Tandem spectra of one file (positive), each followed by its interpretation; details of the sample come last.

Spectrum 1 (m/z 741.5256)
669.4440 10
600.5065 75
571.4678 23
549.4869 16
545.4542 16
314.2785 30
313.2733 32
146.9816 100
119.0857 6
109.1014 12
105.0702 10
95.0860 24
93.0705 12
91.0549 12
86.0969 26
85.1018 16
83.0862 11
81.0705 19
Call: Tentative composition C41H75NO8P+. Likely class: Glycerophospholipids. What was isolated is the M+1 isotope of that ion. Confidence 0.78. Retention 1011 s.

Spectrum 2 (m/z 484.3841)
467.3580 5 C24H51O8+ (loss of NH3)
327.2005 7
239.1476 2
185.1896 2
177.1116 21
141.1635 6 C10H21+
133.0858 65 C6H13O3+
117.0912 5 C6H13O2+
99.1172 5 C7H15+
89.0603 100 C4H9O2+
87.0446 4 C4H7O2+
85.1018 42 C6H13+
83.0860 8 C6H11+
Call: Tentatively CCCCCCCCCCOCCOCCOCCOCCOCCOCCOCCO or a related isomer (C24H50O8, [M+NH4]+). Likely class: Organooxygen compounds. Confidence 0.54. Retention 1015 s.
Candidates for C24H50O8 [M+NH4]+, with the chance of each: 54% CCCCCCCCCCOCCOCCOCCOCCOCCOCCOCCO | 46% none of these

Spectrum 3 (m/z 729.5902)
670.4462 6
546.4565 18
545.4516 3
524.4756 12
412.3575 3
384.3256 3
184.0732 100 C5H15NO4P+
147.9848 3
146.9816 41
124.9998 5 C2H6O4P+
95.0860 3
86.0970 19 C5H12N+
Call: Ion C41H82N2O6P+, likely [M+H]+ of C41H81N2O6P; structure open. Likely class: Sphingolipids. Confidence 0.90. Retention 1021 s.

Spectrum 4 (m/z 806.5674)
747.4915 4
623.4980 15
601.5175 4
184.0732 100 C5H15NO4P+
146.9816 17
124.9997 5 C2H6O4P+
86.0970 17 C5H12N+
Call: Ion C46H81NO8P+, likely [M+H]+ of C46H80NO8P; structure open. Likely class: Glycerophospholipids. Confidence 0.90. Retention 1025 s.

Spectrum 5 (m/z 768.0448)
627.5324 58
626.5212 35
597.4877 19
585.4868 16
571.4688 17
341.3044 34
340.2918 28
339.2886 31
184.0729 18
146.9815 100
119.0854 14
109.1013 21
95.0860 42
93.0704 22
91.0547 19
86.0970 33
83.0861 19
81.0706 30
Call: Small ions: 119.0854 C9H11+, 109.1013 C8H13+, 95.0860 C7H11+, 93.0704 C7H9+, 91.0547 C7H7+, 86.0970 C5H12N+, 83.0861 C6H11+, 81.0706 C6H9+. Retention 1024 s.

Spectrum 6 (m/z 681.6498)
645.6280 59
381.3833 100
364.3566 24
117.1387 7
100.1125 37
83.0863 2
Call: Small ions: 117.1387 C6H17N2+, 100.1125 C6H14N+. Retention 1021 s.

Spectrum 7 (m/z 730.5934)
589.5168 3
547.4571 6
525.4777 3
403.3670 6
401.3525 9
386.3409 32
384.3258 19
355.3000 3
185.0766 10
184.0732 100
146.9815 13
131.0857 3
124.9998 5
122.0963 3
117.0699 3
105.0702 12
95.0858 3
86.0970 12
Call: Likely the lipid SM 36:2;O2 (C41H81N2O6P, [M+H]+). What was isolated is the M+1 isotope of that ion. Confidence 0.71. Retention 1024 s.

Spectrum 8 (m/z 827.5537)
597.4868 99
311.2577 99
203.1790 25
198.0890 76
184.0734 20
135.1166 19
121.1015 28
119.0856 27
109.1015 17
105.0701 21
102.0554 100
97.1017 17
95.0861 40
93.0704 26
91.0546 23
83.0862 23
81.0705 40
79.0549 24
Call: Small ions: 121.1015 C9H13+, 119.0856 C9H11+, 109.1015 C8H13+, 105.0701 C8H9+, 102.0554 C4H8NO2+, 97.1017 C7H13+, 95.0861 C7H11+, 93.0704 C7H9+, 91.0546 C7H7+, 83.0862 C6H11+, 81.0705 C6H9+, 79.0549 C6H7+. Retention 1030 s.

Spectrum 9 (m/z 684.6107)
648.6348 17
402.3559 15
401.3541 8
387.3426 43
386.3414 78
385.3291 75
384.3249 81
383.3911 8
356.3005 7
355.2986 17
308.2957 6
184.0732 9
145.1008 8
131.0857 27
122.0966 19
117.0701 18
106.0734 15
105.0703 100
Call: Small ions: 131.0857 C10H11+, 122.0966 C8H12N+, 117.0701 C9H9+, 105.0703 C8H9+. Retention 1016 s.

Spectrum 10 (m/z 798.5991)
198.0889 100 C6H17NO4P+
184.0733 23 C5H15NO4P+
146.9813 2
139.0155 12 C3H8O4P+
86.0970 13 C5H12N+
Call: Tentative composition C45H85NO8P+. Retention 1028 s.

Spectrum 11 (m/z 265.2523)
265.2522 100 precursor
247.2416 85
177.1635 20 C13H21+ (loss of C5H12O)
177.0907 14
163.1479 26 C12H19+
149.1324 41 C11H17+
135.1167 53 C10H15+
123.1169 24 C9H15+
121.1013 48 C9H13+
111.1171 31 C8H15+
109.1014 50 C8H13+
107.0858 27 C8H11+
97.1016 63 C7H13+
97.0652 14 C6H9O+
95.0860 73 C7H11+
93.0704 22 C7H9+
83.0861 60 C6H11+
81.0705 56 C6H9+
Call: Ion formula C18H33O+; adduct and structure open. Likely class: Fatty Acyls. Confidence 1.00. Retention 1014 s.

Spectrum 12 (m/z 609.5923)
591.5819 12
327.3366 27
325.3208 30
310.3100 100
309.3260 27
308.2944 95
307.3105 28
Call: Ion formula C38H77N2O3+; adduct and structure open. Retention 1013 s.

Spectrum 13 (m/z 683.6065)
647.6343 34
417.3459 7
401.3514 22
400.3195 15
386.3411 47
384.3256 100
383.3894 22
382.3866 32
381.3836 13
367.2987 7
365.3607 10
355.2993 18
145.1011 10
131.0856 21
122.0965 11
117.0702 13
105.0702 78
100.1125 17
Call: Small ions: 131.0856 C10H11+, 122.0965 C8H12N+, 117.0702 C9H9+, 105.0702 C8H9+, 100.1125 C6H14N+. Retention 1022 s.

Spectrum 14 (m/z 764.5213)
623.5026 100
579.5245 10
313.2738 11 C19H37O3+
186.0777 9 C8H12NO4+
185.0768 10
184.0732 25 C5H15NO4P+
131.0855 14 C10H11+
119.0856 11 C9H11+
117.0701 11 C9H9+
109.1016 15 C8H13+
105.0703 9 C8H9+
95.0861 22 C7H11+
93.0704 16 C7H9+
91.0547 23 C7H7+
85.1019 10 C6H13+
83.0863 11 C6H11+
81.0705 19 C6H9+
79.0549 14 C6H7+
Call: Ion formula C43H75NO8P+; adduct and structure open. Likely class: Glycerophospholipids. Confidence 1.00. Retention 1020 s.

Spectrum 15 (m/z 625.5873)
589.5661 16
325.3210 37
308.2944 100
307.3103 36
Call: Tentative composition C38H77N2O4+. This ion alone may not settle the call. Retention 1019 s.

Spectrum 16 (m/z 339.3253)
265.2523 60
247.2417 100
177.1637 38 C13H21+
163.1480 45 C12H19+
153.1272 31 C10H17O+
149.1324 64 C11H17+
139.1116 41 C9H15O+
135.1168 76 C10H15+
125.0961 36 C8H13O+
121.1013 60 C9H13+
111.1171 36 C8H15+
109.1014 44 C8H13+
107.0858 36 C8H11+
97.1017 73 C7H13+
95.0860 65 C7H11+
85.1017 51 C6H13+
83.0861 72 C6H11+
81.0705 58 C6H9+
Call: Ion formula C22H43O2+; adduct and structure open. Likely class: Fatty Acyls. Confidence 1.00. Retention 1022 s.

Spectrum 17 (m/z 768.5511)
627.5323 79
585.4838 24
563.5008 13
341.3038 52
339.2893 20 C19H40NaO3+
184.0734 20
146.9816 100 C2H5NaO4P+
121.1012 16 C9H13+
119.0853 11 C9H11+
109.1015 16 C8H13+
105.0703 14 C8H9+
97.1016 14 C7H13+
95.0860 33 C7H11+
93.0703 18 C7H9+
91.0547 17 C7H7+
86.0970 30 C5H12N+
83.0860 16 C6H11+
81.0706 27 C6H9+
Call: Tentative composition C41H80NNaO8P+. Likely class: Glycerophospholipids. Confidence 0.70. Retention 1030 s.

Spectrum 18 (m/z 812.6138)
671.5002 12
627.5339 16
341.3046 23
203.1792 3
198.0885 6
185.0767 6
184.0732 100 C5H15NO4P+
146.9816 4
133.1012 3
124.9999 5 C2H6O4P+
120.9661 5
119.0857 5 C9H11+
109.1017 4
95.0861 7 C7H11+
93.0702 4
91.0548 5 C7H7+
86.0970 10 C5H12N+
81.0706 6 C6H9+
Call: Likely the lipid PC 38:3 (C46H86NO8P, [M+H]+). Confidence 0.76. Retention 1029 s.

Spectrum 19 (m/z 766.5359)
625.5172 100
577.5142 17
339.2888 98
203.1794 14 C15H23+
184.0728 16 C9H12O4+•
135.1168 16 C10H15+
133.1011 15 C10H13+
121.1015 18 C9H13+
119.0859 17 C9H11+
109.1014 20 C8H13+
105.0700 18 C8H9+
97.1016 14 C7H13+
95.0860 42 C7H11+
93.0705 19 C7H9+
91.0548 28 C7H7+
83.0861 15 C6H11+
81.0705 31 C6H9+
79.0548 15 C6H7+
Call: Ion formula C43H77NO8P+; adduct and structure open. Likely class: Glycerophospholipids. Confidence 1.00. Retention 1012 s.

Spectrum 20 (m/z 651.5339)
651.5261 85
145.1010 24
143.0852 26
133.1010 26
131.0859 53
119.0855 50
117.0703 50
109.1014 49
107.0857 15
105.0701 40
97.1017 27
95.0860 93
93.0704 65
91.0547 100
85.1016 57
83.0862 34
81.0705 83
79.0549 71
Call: Tentative formulas, best first: C43H71O4+ (score 0.76, explains 83%); C35H75N2O6S+ (score 0.24, explains 83%). If right, neutral C43H70O4, [M+H]+. Under C43H71O4+: assigned ions: 145.1010 C11H13+, 143.0852 C11H11+, 133.1010 C10H13+, 131.0859 C10H11+, 119.0855 C9H11+, 117.0703 C9H9+, 109.1014 C8H13+, 107.0857 C8H11+, 105.0701 C8H9+, 97.1017 C7H13+, 95.0860 C7H11+, 93.0704 C7H9+, 91.0547 C7H7+, 85.1016 C6H13+, 83.0862 C6H11+, 81.0705 C6H9+, 79.0549 C6H7+. Retention 1029 s.

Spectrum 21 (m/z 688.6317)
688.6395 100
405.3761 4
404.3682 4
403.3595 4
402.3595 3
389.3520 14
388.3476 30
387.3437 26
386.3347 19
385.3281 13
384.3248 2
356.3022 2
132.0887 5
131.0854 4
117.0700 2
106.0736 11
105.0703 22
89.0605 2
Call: Small ions: 117.0700 C9H9+, 105.0703 C8H9+, 89.0605 C4H9O2+. Retention 1023 s.

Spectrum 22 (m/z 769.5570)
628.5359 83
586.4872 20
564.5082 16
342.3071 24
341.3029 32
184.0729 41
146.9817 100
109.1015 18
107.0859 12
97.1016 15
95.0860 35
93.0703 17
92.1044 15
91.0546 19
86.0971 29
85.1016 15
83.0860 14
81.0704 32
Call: Small ions: 109.1015 C8H13+, 107.0859 C8H11+, 97.1016 C7H13+, 95.0860 C7H11+, 93.0703 C7H9+, 91.0546 C7H7+, 86.0971 C5H12N+, 85.1016 C6H13+, 83.0860 C6H11+, 81.0704 C6H9+. Retention 1016 s.

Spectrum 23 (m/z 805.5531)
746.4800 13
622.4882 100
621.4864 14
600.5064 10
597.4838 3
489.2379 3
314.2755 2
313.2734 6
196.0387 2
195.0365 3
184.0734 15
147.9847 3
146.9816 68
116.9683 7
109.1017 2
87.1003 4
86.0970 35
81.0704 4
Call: Tentatively the lipid PC 36:4 (C44H80NO8P, [M+Na]+). What was isolated is the M+1 isotope of that ion. Confidence 0.51. Retention 1022 s.

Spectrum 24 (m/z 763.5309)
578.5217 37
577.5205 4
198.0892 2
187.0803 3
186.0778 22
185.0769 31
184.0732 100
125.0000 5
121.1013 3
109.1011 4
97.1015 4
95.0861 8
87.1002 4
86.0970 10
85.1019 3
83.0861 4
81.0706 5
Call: Small ions: 95.0861 C7H11+, 86.0970 C5H12N+, 81.0706 C6H9+. Retention 1016 s.

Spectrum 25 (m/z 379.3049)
284.9216 4
257.2163 5
222.9848 3
203.0246 4
185.2160 5
177.1121 7 C8H17O4+
133.0859 49 C6H13O3+
89.0603 100 C4H9O2+
85.1017 36 C6H13+
Call: Tentatively 2-[2-[2-[2-(2-decoxyethoxy)ethoxy]ethoxy]ethoxy]ethanol, CCCCCCCCCCOCCOCCOCCOCCOCCO or a related isomer (C20H42O6, [M+H]+). Likely class: Organooxygen compounds. Confidence 0.51. Retention 1022 s.
Candidates for C20H42O6 [M+H]+, with the chance of each: 36% 2-[2-[2-[2-(2-decoxyethoxy)ethoxy]ethoxy]ethoxy]ethanol, CCCCCCCCCCOCCOCCOCCOCCOCCO | 6% CCCCCCC(C)CCOCCOCCOCCOCCOCCO | 58% none of these

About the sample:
Species: Homo sapiens
Instrument: Exactive (Thermo Scientific)
Preparation in this study: Lipids extracted from cells, resuspended in chloroform/methanol 2:1; Ultimate 3000 UHPLC, Accucore C18 reverse phase column, Q Exactive Orbitrap, positive ESI, m/z 250-1800.
Material: hepatoma cells
Treatment: untreated control
Extract: chloroform/methanol
Strain: HepG2
Dataset: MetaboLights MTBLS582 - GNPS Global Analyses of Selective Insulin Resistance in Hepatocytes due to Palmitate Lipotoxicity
